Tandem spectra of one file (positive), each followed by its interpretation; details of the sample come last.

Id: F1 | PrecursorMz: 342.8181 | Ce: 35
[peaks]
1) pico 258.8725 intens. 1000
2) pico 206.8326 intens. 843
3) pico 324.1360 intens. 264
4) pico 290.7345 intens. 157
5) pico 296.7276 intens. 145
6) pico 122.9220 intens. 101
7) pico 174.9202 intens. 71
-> Reads as inorganic or metal-containing ion. It comes off at 11.3 min.

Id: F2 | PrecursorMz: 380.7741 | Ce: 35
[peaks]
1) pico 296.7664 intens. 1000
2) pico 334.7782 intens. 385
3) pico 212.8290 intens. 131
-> Reads as inorganic or metal-containing ion. It comes off at 11.3 min.

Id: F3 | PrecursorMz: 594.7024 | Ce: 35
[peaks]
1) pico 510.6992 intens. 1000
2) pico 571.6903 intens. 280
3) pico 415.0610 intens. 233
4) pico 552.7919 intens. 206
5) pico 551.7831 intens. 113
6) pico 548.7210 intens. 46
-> Reads as inorganic or metal-containing ion. It comes off at 11.3 min.

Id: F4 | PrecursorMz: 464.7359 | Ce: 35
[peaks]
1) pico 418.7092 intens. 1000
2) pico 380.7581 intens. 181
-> Reads as inorganic or metal-containing ion. It comes off at 11.3 min.

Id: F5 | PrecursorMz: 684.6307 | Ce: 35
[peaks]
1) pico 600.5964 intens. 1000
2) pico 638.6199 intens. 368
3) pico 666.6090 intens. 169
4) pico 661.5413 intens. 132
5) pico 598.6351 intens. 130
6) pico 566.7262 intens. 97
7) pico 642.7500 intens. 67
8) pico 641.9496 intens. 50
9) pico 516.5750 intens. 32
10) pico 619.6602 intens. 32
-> Reads as inorganic or metal-containing ion. It comes off at 11.3 min.

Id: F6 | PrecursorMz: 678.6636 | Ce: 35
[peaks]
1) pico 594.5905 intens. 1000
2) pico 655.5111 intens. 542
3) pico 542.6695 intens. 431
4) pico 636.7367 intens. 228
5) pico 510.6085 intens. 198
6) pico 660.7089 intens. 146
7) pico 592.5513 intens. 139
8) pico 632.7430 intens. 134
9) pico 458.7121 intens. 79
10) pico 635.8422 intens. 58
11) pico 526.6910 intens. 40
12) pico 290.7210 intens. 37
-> Reads as inorganic or metal-containing ion. It comes off at 11.3 min.

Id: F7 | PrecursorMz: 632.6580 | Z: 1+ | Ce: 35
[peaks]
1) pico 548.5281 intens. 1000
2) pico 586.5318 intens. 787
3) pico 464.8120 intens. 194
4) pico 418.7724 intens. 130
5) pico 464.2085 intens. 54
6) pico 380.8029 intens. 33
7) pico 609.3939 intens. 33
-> Reads as inorganic or metal-containing ion. It comes off at 11.3 min.

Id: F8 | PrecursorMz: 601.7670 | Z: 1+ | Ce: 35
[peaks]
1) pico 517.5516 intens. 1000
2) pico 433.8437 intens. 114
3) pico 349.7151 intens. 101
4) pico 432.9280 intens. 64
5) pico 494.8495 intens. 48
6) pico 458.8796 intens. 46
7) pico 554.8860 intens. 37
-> Reads as inorganic or metal-containing ion. It comes off at 11.7 min.

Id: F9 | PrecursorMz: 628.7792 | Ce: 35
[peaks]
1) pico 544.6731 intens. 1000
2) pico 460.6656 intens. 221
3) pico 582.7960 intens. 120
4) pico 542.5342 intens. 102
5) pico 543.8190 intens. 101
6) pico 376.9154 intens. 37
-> Reads as inorganic or metal-containing ion. The spectrum may be mixed. It comes off at 11.7 min.

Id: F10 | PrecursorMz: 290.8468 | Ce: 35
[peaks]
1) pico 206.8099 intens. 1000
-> Reads as inorganic or metal-containing ion. This scan alone may not settle the call. It comes off at 11.7 min.

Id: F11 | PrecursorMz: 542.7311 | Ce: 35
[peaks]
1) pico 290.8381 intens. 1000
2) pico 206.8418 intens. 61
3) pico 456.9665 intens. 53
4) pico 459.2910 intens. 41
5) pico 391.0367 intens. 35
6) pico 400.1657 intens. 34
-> Reads as inorganic or metal-containing ion. It comes off at 11.7 min.

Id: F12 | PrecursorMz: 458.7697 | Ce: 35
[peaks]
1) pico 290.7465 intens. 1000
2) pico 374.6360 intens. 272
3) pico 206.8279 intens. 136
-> Reads as inorganic or metal-containing ion. This scan alone may not settle the call. It comes off at 11.7 min.

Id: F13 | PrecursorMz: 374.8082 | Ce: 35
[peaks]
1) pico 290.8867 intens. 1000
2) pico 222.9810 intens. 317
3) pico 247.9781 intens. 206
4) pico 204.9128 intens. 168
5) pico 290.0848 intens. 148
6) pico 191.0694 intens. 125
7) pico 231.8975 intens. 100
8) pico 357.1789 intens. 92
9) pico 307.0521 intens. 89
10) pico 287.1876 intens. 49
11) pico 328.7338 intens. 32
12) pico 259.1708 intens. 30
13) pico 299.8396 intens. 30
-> Reads as inorganic or metal-containing ion. It comes off at 11.7 min.

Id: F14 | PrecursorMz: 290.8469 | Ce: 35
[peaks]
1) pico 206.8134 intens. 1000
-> Reads as inorganic or metal-containing ion. This scan alone may not settle the call. It comes off at 11.7 min.

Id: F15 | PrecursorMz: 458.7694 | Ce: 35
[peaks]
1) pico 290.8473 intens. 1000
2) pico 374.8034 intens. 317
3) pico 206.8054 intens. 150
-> Reads as inorganic or metal-containing ion. It comes off at 11.7 min.

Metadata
Listed for the study as a whole: Petroselinum crispum, blank sample
Acquired on: LTQ-FT (Thermo Fisher Scientific)
Run details: organism: Petroselinum crispum; treatment: cultivation shelf grown; tissue: shoot; cultivar: Paramount
Study: LC-MS analysis of parsley
